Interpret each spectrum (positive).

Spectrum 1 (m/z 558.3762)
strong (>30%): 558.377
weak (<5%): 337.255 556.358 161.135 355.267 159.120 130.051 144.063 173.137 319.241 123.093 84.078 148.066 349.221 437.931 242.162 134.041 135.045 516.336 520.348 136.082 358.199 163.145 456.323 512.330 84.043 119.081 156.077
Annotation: The ion is C31H53NNaO6+. Another ion of the same compound would help confirm this. Observed at 6.0 min.

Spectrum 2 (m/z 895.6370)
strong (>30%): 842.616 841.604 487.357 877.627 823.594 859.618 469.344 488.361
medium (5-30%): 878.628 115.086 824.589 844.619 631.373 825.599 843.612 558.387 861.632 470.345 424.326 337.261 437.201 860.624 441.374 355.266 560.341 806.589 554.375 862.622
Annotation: Mass differences fit H2O to 877.627, 2 H2O to 859.618, 3 H2O to 841.604. Formula: undetermined. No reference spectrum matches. Observed at 6.0 min.

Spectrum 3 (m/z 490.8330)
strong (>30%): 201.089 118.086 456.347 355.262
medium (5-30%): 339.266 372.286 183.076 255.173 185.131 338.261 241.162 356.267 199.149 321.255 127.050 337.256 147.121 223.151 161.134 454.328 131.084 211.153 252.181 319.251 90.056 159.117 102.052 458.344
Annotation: By mass alone: 161.134 C12H17+, 118.086 C5H12NO2+, 90.056 C3H8NO2+. Formula: undetermined. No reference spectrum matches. Observed at 6.0 min.

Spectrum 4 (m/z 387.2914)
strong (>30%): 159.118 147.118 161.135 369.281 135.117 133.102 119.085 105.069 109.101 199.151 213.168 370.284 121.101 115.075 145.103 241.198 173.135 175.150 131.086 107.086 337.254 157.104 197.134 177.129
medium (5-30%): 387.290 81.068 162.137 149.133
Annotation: Likely COC(=O)CCC(C)C1CCC2C3C(O)C(O)C4CC(O)CCC4(C)C3CCC12C or a close isomer (C25H42O5, [M+H-2H2O]+). Likely class: Steroids and steroid derivatives. Observed at 6.0 min.
Annotated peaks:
  387.290 C25H39O3+ (precursor)
  369.281 C25H37O2+ (H2O lost)
  337.254 C24H33O+ (CH6O2 lost)
  241.198 C18H25+ (C7H14O3 lost)
  199.151 C15H19+ (C10H20O3 lost)
  197.134 C15H17+ (C10H22O3 lost)
  177.129 C12H17O+
  175.150 C13H19+
  159.118 C12H15+
  149.133 C11H17+
  147.118 C11H15+
  145.103 C11H13+
  135.117 C10H15+
  133.102 C10H13+
  131.086 C10H11+
  121.101 C9H13+
  119.085 C9H11+
  115.075 C6H11O2+
  109.101 C8H13+
  107.086 C8H11+
  105.069 C8H9+
Structure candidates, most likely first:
  COC(=O)CCC(C)C1CCC2C3C(O)C(O)C4CC(O)CCC4(C)C3CCC12C as [M+H-2H2O]+ (0.22)
  COC(=O)CCC(C)C1CCC2C3C(O)CC4(O)CC(O)CCC4(C)C3CCC12C as [M+H-2H2O]+ (0.08)
  COC(=O)CCC(C)C1CCC2C3CC(=O)C4CC(O)CCC4(C)C3CCC12C as [M+H-H2O]+ (0.04)
  something else (0.66)

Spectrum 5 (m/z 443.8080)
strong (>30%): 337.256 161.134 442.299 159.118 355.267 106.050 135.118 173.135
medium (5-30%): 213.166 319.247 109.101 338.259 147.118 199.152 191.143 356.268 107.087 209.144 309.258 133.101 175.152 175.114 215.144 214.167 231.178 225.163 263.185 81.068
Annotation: By mass alone: 161.134 C12H17+, 159.118 C12H15+, 147.118 C11H15+, 135.118 C10H15+, 107.087 C8H11+, 106.050 C3H8NO3+. Formula: undetermined. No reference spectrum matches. Observed at 6.2 min.

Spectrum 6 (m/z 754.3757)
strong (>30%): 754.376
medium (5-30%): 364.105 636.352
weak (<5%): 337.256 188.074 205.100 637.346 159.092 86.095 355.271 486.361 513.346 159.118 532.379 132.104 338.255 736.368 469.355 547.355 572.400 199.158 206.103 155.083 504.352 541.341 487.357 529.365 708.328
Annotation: Mass differences fit H2O to 736.368. By mass alone: 159.118 C12H15+, 159.092 C10H11N2+, 132.104 C6H14NO2+. Formula: undetermined. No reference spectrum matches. Observed at 6.3 min.

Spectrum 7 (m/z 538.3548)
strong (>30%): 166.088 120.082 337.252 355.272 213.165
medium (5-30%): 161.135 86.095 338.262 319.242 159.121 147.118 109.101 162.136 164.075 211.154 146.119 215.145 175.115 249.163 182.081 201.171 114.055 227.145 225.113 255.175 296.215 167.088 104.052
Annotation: Likely formula C33H47NO5 ([M+H]+, ion C33H48NO5+). Likely class: Steroids and steroid derivatives. Observed at 6.4 min.
Annotated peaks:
  337.252 C24H33O+
  319.242 C24H31+
  255.175 C18H23O+
  249.163 C19H21+
  227.145 C16H19O+
  225.113 C12H17O4+
  215.145 C15H19O+
  213.165 C16H21+
  182.081 C9H12NO3+
  166.088 C9H12NO2+
  147.118 C11H15+
  146.119 C7H16NO2+
  120.082 C8H10N+
  114.055 C5H8NO2+
  109.101 C8H13+

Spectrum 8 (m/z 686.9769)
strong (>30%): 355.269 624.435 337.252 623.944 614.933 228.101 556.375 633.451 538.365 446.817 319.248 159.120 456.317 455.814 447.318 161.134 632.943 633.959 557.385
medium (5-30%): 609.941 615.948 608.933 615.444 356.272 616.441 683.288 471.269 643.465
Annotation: Mass differences fit 3 H2O to 632.943, C6H6 to 608.933. By mass alone: 161.134 C12H17+. Formula: undetermined. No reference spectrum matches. Observed at 6.4 min.

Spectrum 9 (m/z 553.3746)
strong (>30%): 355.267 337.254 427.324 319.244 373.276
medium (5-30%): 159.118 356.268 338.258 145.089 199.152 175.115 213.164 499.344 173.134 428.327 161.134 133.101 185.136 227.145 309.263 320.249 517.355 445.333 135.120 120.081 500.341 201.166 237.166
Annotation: Mass differences fit 3 H2O to 499.344. By mass alone: 173.134 C13H17+, 161.134 C12H17+, 159.118 C12H15+, 120.081 C8H10N+. Formula: undetermined. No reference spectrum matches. Observed at 6.5 min.

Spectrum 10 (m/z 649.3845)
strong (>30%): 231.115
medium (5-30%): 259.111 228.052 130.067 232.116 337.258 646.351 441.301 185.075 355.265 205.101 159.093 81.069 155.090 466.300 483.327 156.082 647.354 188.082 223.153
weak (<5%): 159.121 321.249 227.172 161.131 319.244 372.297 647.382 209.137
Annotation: By mass alone: 156.082 C11H10N+, 130.067 C9H8N+. Formula: undetermined. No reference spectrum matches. Observed at 6.5 min.

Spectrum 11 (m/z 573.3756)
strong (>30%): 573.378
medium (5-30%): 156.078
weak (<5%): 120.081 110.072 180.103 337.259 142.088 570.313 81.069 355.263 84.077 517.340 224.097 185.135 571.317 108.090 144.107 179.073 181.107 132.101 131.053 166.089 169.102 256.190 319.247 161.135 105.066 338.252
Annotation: By mass alone: 161.135 C12H17+, 120.081 C8H10N+. Formula: undetermined. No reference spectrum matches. Observed at 6.5 min.

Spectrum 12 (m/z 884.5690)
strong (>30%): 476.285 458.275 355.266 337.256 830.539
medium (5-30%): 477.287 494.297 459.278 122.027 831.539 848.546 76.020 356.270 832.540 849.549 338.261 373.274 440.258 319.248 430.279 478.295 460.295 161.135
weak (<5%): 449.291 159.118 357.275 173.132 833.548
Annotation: Mass differences fit 2 H2O to 848.546, 3 H2O to 830.539. Formula: undetermined. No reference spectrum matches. Observed at 6.6 min.

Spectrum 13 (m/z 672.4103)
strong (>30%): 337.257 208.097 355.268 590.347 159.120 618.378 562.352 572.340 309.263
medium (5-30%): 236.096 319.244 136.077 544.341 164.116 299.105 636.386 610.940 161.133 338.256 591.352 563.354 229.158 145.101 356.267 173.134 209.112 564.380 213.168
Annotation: Mass differences fit 3 H2O to 618.378. By mass alone: 173.134 C13H17+, 161.133 C12H17+, 136.077 C8H10NO+. Formula: undetermined. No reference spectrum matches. Observed at 6.6 min.

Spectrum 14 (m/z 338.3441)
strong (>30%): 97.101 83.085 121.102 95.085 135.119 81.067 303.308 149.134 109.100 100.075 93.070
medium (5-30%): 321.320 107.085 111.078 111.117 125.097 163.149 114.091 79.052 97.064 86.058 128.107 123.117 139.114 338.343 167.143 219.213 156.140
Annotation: Likely formula C22H43NO ([M+H]+, ion C22H44NO+). Likely class: Fatty Acyls. Observed at 6.6 min.
Annotated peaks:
  338.343 C22H44NO+ (precursor)
  303.308 C22H39+ (H2O + NH3 lost)
  167.143 C11H19O+ (C11H25N lost)
  163.149 C12H19+ (C10H25NO lost)
  156.140 C9H18NO+ (C13H26 lost)
  149.134 C11H17+ (C11H27NO lost)
  135.119 C10H15+
  128.107 C7H14NO+
  125.097 C8H13O+
  123.117 C9H15+
  121.102 C9H13+
  111.117 C8H15+
  107.085 C8H11+
  100.075 C5H10NO+
  97.101 C7H13+
  97.064 C6H9O+
  95.085 C7H11+
  93.070 C7H9+
  83.085 C6H11+

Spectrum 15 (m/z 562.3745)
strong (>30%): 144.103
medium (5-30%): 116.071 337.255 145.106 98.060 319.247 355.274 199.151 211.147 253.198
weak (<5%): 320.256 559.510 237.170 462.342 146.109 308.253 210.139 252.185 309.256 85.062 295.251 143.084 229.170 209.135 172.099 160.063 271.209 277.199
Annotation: By mass alone: 144.103 C7H14NO2+, 116.071 C5H10NO2+. Formula: undetermined. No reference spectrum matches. Observed at 6.7 min.

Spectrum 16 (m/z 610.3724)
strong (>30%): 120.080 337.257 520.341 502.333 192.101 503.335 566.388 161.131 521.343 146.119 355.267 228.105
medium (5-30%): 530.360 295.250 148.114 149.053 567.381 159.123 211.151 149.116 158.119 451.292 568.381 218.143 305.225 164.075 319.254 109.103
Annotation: Mass differences fit CO2 to 566.388. By mass alone: 158.119 C8H16NO2+, 109.103 C8H13+. Formula: undetermined. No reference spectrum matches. Observed at 6.7 min.

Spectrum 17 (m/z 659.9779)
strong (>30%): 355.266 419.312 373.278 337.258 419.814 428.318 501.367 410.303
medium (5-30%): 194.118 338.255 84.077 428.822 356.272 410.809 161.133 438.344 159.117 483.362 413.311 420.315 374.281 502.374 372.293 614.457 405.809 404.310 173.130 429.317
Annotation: By mass alone: 161.133 C12H17+, 159.117 C12H15+. Formula: undetermined. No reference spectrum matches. Observed at 6.7 min.

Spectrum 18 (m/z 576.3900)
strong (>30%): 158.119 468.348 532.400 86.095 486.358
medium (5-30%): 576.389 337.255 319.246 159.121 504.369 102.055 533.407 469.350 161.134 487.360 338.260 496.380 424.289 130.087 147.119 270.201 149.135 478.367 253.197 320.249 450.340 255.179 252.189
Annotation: Mass differences fit CO2 to 532.400. By mass alone: 161.134 C12H17+, 102.055 C4H8NO2+. Formula: undetermined. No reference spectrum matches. Observed at 6.8 min.

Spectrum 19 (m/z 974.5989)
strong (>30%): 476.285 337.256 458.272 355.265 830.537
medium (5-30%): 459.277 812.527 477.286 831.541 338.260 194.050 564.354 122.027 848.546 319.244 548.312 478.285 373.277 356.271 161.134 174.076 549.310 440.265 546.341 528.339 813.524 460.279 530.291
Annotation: By mass alone: 161.134 C12H17+. Formula: undetermined. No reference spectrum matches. Observed at 6.8 min.

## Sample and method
Mass spectrometer: maXis
Method: maXis Q-ToF LC-MS/MS
Material: synthetic conjugated bile acid mixture (bile acids CA, CDCA, DCA, HDCA, UDCA, muricholic acids with amino acids)
Run type: standard
Title: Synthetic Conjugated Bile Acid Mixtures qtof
